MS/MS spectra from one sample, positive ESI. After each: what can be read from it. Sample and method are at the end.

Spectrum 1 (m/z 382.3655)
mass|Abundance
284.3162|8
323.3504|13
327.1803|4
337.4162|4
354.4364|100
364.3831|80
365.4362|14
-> Ion formula C24H48NO2+; adduct and structure open. This scan alone may not settle the call. Some main peaks are unassigned, so the spectrum may be mixed. It comes off at 2113 s.

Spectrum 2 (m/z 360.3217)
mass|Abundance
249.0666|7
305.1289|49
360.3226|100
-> Ion formula C22H43NNaO+; adduct and structure open. This ion alone may not settle the call. It comes off at 2130 s.

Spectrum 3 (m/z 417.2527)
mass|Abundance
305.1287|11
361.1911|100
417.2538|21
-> Likely formula C25H37O3P ([M+H]+, ion C25H38O3P+). Class: Benzene and substituted derivatives. This scan alone may not settle the call. It comes off at 2202 s.
Ranked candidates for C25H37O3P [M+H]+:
- CC(C)(C)c1ccc(OP(C)(=O)Oc2ccc(C(C)(C)C)cc2C(C)(C)C)cc1 (in silico): 6%
- Cc1ccc(OP(O)Oc2ccc(C(C)(C)C)cc2C(C)(C)C)c(C(C)(C)C)c1: 4%
- Cc1cc(C(C)(C)C)ccc1OP(O)Oc1ccc(C(C)(C)C)cc1C(C)(C)C: 3%
- none of these: 87%
Peak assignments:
- m/z 305.1287 C17H22O3P+
- m/z 361.1911 C21H30O3P+
- m/z 417.2538 C25H38O3P+ precursor

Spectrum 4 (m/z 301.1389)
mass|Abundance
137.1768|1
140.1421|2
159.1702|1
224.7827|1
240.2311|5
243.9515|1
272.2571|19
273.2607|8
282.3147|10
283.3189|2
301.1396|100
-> Best ion formula, uncertain: C16H22NaO4+. It comes off at 2214 s.

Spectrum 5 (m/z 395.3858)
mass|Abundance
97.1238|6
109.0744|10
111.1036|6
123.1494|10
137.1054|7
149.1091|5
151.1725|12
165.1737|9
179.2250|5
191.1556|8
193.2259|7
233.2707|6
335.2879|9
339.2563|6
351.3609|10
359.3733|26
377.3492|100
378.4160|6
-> Ion formula C26H51O2+; adduct and structure open. This scan alone may not settle the call. Some main peaks are unassigned, so the spectrum may be mixed. It comes off at 2126 s.

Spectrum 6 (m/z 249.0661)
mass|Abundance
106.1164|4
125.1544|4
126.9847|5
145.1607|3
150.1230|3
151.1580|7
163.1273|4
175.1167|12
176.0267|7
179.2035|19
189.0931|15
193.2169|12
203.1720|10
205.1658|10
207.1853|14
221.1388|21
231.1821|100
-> Ion formula C13H14O3P+; adduct and structure open. This scan alone may not settle the call. It comes off at 2160 s.

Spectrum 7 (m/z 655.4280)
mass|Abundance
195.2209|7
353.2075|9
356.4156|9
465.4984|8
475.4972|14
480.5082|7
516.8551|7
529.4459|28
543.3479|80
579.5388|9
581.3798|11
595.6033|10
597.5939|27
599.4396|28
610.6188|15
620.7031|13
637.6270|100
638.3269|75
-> Best ion formula, uncertain: C38H59N2O7+. This ion alone may not settle the call. It comes off at 2103 s.

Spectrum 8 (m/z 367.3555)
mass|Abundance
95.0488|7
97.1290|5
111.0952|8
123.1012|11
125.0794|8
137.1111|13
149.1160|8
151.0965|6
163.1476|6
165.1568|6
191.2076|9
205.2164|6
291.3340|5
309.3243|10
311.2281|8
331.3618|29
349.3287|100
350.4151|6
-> Best ion formula, uncertain: C24H47O2+. Some main peaks are unassigned, so the spectrum may be mixed. It comes off at 2140 s.

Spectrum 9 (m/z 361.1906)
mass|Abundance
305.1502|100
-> Best ion formula, uncertain: C20H26FN2O3+. Some main peaks are unassigned, so the spectrum may be mixed. It comes off at 2190 s.

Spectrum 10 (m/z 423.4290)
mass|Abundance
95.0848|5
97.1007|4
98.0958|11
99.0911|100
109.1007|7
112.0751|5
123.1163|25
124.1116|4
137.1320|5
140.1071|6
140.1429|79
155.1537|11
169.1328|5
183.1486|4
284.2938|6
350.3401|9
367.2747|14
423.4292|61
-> [M+H]+ of C27H54N2O; a weak lead is N-(2,2,6,6-tetramethylpiperidin-4-yl)octadecanamide, CCCCCCCCCCCCCCCCCC(=O)NC1CC(C)(C)NC(C)(C)C1 or something close to it. It comes off at 2171 s.
Ranked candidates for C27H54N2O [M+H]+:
- N-(2,2,6,6-tetramethylpiperidin-4-yl)octadecanamide, CCCCCCCCCCCCCCCCCC(=O)NC1CC(C)(C)NC(C)(C)C1: 65%
- none of these: 35%
Peak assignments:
- m/z 95.0848 C7H11+
- m/z 98.0958 C6H12N+
- m/z 99.0911 C5H11N2+
- m/z 109.1007 C8H13+
- m/z 112.0751 C6H10NO+
- m/z 123.1163 C9H15+
- m/z 137.1320 C10H17+
- m/z 140.1071 C8H14NO+
- m/z 140.1429 C9H18N+
- m/z 155.1537 C9H19N2+
- m/z 169.1328 C9H17N2O+
- m/z 183.1486 C10H19N2O+
- m/z 284.2938 C18H38NO+
- m/z 350.3401 C23H44NO+
- m/z 423.4292 C27H55N2O+ precursor

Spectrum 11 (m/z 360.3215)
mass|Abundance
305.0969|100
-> Best ion formula, uncertain: C22H43NNaO+. This ion alone may not settle the call. Some main peaks are unassigned, so the spectrum may be mixed. It comes off at 2191 s.

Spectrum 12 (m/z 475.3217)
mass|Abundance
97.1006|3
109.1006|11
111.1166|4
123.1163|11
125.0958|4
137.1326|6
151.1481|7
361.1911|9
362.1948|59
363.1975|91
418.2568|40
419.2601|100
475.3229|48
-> Losses from the precursor: C4H8 to 419.2601. Fragments with one fitting formula: 151.1481 C11H19+, 137.1326 C10H17+, 123.1163 C9H15+, 109.1006 C8H13+. It comes off at 2172 s.

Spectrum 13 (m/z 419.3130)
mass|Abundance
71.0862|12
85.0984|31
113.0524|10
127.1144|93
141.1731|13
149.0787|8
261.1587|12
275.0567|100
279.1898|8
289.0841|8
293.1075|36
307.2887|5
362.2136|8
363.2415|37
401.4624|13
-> Best ion formula, uncertain: C26H43O4+. This scan alone may not settle the call. Some main peaks are unassigned, so the spectrum may be mixed. It comes off at 2162 s.

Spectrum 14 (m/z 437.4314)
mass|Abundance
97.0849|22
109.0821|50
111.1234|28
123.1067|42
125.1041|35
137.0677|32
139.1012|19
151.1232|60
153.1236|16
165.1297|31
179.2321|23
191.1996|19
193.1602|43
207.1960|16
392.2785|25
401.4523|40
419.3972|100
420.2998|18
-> Ion formula C29H57O2+; adduct and structure open. This scan alone may not settle the call. Some main peaks are unassigned, so the spectrum may be mixed. It comes off at 2187 s.

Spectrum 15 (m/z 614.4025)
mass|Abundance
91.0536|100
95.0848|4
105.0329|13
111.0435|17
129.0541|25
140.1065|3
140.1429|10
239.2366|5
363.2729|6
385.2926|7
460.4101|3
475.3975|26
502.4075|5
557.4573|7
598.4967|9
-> Best ion formula, uncertain: C36H56NO7+. It comes off at 2152 s.
Peak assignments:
- m/z 91.0536 C7H7+
- m/z 105.0329 C7H5O+
- m/z 111.0435 C6H7O2+
- m/z 129.0541 C6H9O3+
- m/z 239.2366 C16H31O+
- m/z 363.2729 C19H39O6+
- m/z 385.2926 C22H41O5+
- m/z 475.3975 C30H53NO3+•

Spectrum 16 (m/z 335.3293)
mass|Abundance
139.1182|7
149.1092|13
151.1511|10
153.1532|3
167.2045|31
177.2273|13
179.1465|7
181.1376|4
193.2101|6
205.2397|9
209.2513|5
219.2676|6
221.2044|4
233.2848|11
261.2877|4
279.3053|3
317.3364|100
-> Ion formula C23H43O+; adduct and structure open. This scan alone may not settle the call. Some main peaks are unassigned, so the spectrum may be mixed. It comes off at 2117 s.

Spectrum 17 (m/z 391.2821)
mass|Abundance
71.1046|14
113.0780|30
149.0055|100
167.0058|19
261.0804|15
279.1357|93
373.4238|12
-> Best ion formula, uncertain: C24H39O4+. This scan alone may not settle the call. Some main peaks are unassigned, so the spectrum may be mixed. It comes off at 2121 s.

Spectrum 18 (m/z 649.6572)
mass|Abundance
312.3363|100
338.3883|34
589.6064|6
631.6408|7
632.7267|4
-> Best ion formula, uncertain: C42H85N2O2+. It comes off at 2138 s.

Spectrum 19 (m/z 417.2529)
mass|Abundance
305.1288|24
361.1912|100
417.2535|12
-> Likely formula C25H37O3P ([M+H]+, ion C25H38O3P+). Class: Benzene and substituted derivatives. This scan alone may not settle the call. It comes off at 2141 s.
Ranked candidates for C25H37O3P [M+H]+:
- CC(C)(C)c1ccc(OP(C)(=O)Oc2ccc(C(C)(C)C)cc2C(C)(C)C)cc1 (in silico): 6%
- Cc1ccc(OP(O)Oc2ccc(C(C)(C)C)cc2C(C)(C)C)c(C(C)(C)C)c1: 4%
- Cc1cc(C(C)(C)C)ccc1OP(O)Oc1ccc(C(C)(C)C)cc1C(C)(C)C: 3%
- none of these: 87%
Peak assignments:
- m/z 305.1288 C17H22O3P+
- m/z 361.1912 C21H30O3P+
- m/z 417.2535 C25H38O3P+ precursor

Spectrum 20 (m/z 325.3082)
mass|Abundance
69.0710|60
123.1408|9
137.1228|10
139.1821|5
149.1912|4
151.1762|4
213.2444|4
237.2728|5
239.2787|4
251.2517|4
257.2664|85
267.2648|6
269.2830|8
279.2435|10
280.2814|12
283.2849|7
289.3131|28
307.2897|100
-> Best ion formula, uncertain: C21H41O2+. This scan alone may not settle the call. It comes off at 2130 s.

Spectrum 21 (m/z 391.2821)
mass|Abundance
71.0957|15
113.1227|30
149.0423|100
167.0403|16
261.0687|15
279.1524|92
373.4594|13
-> Best ion formula, uncertain: C24H39O4+. Some main peaks are unassigned, so the spectrum may be mixed. It comes off at 2184 s.

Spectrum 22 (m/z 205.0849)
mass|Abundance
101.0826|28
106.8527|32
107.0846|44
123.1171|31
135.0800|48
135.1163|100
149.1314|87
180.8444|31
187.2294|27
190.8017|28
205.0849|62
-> Best ion formula, uncertain: C12H13O3+. This spectrum alone may not be enough to confirm it. It comes off at 2196 s.

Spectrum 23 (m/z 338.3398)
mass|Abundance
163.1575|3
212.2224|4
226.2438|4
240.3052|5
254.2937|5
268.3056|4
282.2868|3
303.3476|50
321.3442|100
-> Ion formula C22H44NO+; adduct and structure open. This scan alone may not settle the call. Some main peaks are unassigned, so the spectrum may be mixed. It comes off at 2183 s.

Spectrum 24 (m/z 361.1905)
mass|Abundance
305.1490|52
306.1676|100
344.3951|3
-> Best ion formula, uncertain: C20H26FN2O3+. This scan alone may not settle the call. Some main peaks are unassigned, so the spectrum may be mixed. It comes off at 2151 s.

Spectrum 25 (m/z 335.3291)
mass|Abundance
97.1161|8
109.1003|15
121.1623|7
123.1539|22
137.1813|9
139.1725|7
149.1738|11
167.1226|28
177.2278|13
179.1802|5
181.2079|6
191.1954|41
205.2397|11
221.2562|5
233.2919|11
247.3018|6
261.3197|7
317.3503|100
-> Ion formula C23H43O+; adduct and structure open. This scan alone may not settle the call. Some main peaks are unassigned, so the spectrum may be mixed. It comes off at 2181 s.

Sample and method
Source: Homo sapiens
MS platform: LTQ Orbitrap Velos
Run details: time: 36 h; material: primary human microvascular endothelial cells; method: lipidomics, positive mode, HSS T3 column, LTQ Orbitrap Velos; extract: MPLEx chloroform phase (lipids); treatment: icMERS-CoV infection
Project: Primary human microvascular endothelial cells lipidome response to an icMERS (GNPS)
